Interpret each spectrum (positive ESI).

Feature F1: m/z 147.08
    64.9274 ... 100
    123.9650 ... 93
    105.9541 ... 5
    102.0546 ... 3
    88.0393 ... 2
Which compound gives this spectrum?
Likely inorganic or metal-containing ion. Estimated probability 0.80. It comes off at 6.6 min.

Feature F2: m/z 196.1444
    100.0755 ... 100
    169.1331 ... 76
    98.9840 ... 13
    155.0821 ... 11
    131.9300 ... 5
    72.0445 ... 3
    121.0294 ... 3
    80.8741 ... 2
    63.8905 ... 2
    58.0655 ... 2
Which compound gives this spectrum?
Fragments with one fitting formula: 169.1331 C9H17N2O+, 100.0755 C5H10NO+. It comes off at 6.6 min.

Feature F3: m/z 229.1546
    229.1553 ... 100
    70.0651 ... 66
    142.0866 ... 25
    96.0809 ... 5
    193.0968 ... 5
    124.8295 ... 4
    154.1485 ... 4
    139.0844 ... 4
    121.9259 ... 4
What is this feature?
Fragments with one fitting formula: 142.0866 C7H12NO2+, 96.0809 C6H10N+, 70.0651 C4H8N+. It comes off at 6.6 min.

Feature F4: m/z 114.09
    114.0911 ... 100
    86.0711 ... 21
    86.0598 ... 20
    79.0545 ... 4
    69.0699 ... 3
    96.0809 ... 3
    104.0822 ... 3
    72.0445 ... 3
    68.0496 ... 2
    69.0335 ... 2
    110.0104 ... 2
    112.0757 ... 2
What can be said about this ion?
Fragments with one fitting formula: 112.0757 C6H10NO+, 96.0809 C6H10N+, 86.0711 C3H8N3+, 86.0598 C4H8NO+, 72.0445 C3H6NO+, 69.0699 C5H9+, 69.0335 C4H5O+, 68.0496 C4H6N+. It comes off at 6.5 min.

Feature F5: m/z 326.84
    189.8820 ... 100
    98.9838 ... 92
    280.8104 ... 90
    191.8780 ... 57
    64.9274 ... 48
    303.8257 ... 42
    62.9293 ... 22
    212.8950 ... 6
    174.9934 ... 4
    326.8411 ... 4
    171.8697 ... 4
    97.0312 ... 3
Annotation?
Likely inorganic or metal-containing ion. Estimated probability 0.80. It comes off at 6.5 min.

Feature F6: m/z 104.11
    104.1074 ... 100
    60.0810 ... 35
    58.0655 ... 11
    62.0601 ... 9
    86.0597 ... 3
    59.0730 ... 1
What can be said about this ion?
Unknown. It comes off at 6.6 min.

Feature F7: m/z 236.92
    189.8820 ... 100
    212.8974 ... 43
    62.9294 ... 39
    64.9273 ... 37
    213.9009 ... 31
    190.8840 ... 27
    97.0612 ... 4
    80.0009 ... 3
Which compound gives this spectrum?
Likely inorganic or metal-containing ion. Estimated probability 0.80. It comes off at 6.6 min.

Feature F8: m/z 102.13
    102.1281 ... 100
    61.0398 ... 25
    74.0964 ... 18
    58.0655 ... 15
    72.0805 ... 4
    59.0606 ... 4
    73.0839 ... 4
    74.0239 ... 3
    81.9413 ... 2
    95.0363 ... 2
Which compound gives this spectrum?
Fragments with one fitting formula: 58.0655 C3H8N+. It comes off at 6.6 min.

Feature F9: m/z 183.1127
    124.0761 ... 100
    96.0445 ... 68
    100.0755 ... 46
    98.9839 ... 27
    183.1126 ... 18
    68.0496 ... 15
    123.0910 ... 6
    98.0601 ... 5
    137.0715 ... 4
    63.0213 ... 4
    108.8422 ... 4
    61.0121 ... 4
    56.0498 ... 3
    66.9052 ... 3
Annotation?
Fragments with one fitting formula: 124.0761 C7H10NO+, 100.0755 C5H10NO+, 98.0601 C5H8NO+, 96.0445 C5H6NO+, 68.0496 C4H6N+. It comes off at 6.5 min.

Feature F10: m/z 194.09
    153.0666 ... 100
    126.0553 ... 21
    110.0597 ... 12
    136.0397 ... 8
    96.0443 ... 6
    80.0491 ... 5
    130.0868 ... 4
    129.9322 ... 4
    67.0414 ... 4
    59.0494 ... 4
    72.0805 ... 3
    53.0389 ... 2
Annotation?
Fragments with one fitting formula: 126.0553 C6H8NO2+, 110.0597 C6H8NO+, 96.0443 C5H6NO+, 80.0491 C5H6N+. It comes off at 6.7 min.

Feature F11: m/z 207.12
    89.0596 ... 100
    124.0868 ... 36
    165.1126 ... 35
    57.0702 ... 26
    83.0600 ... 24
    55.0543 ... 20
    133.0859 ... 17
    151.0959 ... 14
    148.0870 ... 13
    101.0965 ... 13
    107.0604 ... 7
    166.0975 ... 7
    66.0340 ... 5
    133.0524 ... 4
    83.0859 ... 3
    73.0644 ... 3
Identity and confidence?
Fragments with one fitting formula: 165.1126 C7H17O4+, 133.0859 C6H13O3+, 124.0868 C6H10N3+, 83.0600 C4H7N2+, 66.0340 C4H4N+, 57.0702 C4H9+, 55.0543 C4H7+. It comes off at 6.6 min.

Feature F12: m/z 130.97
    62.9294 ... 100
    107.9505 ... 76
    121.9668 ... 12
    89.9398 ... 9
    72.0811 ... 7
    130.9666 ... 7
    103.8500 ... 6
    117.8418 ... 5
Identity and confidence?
Likely inorganic or metal-containing ion. Estimated probability 0.80. It comes off at 6.6 min.

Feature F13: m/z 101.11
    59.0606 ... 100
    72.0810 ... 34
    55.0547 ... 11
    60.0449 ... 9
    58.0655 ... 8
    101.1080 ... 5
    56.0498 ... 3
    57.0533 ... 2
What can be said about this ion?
No annotation. It comes off at 6.5 min.

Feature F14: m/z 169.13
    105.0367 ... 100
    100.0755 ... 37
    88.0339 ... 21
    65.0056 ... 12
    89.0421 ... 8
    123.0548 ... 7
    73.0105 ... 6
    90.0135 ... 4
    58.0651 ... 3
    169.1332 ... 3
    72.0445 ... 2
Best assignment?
Not annotated. It comes off at 6.6 min.

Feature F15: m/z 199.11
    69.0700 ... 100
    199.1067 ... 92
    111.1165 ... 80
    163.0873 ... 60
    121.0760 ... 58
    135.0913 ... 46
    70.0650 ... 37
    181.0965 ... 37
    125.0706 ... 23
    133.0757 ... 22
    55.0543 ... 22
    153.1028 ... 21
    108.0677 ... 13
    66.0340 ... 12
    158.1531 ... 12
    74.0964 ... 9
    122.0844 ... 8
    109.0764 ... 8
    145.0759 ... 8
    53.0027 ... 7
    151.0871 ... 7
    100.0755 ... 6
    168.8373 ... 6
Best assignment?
Fragments with one fitting formula: 153.1028 C8H13N2O+, 151.0871 C8H11N2O+, 145.0759 C9H9N2+, 133.0757 C8H9N2+, 121.0760 C7H9N2+, 111.1165 C8H15+, 109.0764 C6H9N2+, 74.0964 C4H12N+, 69.0700 C5H9+, 55.0543 C4H7+. It comes off at 6.7 min.

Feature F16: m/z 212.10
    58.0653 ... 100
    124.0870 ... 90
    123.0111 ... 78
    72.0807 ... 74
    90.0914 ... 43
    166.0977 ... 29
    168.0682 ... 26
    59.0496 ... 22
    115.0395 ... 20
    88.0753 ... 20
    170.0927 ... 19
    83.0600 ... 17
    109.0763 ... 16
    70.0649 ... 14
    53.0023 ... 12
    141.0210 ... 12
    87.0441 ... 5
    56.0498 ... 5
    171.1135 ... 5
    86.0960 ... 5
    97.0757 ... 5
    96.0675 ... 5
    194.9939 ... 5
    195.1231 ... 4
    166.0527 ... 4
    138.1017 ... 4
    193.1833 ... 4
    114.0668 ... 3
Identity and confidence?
Fragments with one fitting formula: 170.0927 C7H12N3O2+, 115.0395 C5H7O3+, 97.0757 C5H9N2+, 90.0914 C4H12NO+, 88.0753 C4H10NO+, 87.0441 C4H7O2+, 86.0960 C5H12N+, 83.0600 C4H7N2+, 72.0807 C4H10N+, 70.0649 C4H8N+, 59.0496 C3H7O+, 58.0653 C3H8N+, 56.0498 C3H6N+. It comes off at 6.5 min.

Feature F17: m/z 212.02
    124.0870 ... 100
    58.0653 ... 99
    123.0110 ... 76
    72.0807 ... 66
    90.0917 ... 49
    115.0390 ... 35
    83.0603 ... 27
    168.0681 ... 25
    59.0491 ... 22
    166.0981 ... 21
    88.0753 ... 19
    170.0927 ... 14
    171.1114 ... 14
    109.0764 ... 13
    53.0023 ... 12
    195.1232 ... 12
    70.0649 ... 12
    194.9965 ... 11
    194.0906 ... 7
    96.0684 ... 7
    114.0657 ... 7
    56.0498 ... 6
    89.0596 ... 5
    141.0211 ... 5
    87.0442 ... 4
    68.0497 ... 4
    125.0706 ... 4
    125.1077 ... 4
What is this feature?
Fragments with one fitting formula: 88.0753 C4H10NO+. It comes off at 6.5 min.

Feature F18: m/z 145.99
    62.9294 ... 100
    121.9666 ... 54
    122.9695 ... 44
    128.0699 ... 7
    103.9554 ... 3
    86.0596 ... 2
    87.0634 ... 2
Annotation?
Likely inorganic or metal-containing ion. Estimated probability 0.80. It comes off at 6.5 min.

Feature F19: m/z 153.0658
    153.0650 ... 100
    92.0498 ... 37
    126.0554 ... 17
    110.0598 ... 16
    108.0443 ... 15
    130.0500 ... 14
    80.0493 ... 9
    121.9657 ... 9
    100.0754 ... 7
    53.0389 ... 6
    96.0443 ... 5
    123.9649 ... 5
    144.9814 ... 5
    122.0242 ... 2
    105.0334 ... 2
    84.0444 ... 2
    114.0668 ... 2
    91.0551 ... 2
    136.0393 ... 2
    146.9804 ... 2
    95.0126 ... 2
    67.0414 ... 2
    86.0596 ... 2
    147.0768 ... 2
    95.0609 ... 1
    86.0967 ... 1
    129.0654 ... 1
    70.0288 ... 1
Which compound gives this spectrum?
Fragments with one fitting formula: 126.0554 C6H8NO2+, 110.0598 C6H8NO+, 108.0443 C6H6NO+, 96.0443 C5H6NO+, 92.0498 C6H6N+, 84.0444 C4H6NO+, 80.0493 C5H6N+, 53.0389 C4H5+. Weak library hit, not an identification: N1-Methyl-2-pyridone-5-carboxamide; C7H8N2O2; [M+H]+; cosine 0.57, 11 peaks. It comes off at 6.4 min.

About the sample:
Species: Homo sapiens
Acquired on: Q Exactive
Preparation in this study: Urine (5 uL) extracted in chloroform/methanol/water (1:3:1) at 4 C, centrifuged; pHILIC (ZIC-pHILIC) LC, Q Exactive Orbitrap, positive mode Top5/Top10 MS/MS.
Smoking: NonSmoker
Extract: chloroform/methanol/water (1:3:1)
Material: urine
Method: pHILIC, Q Exactive, positive mode MS/MS
Clinical group: resistant hypertension patients
Dataset: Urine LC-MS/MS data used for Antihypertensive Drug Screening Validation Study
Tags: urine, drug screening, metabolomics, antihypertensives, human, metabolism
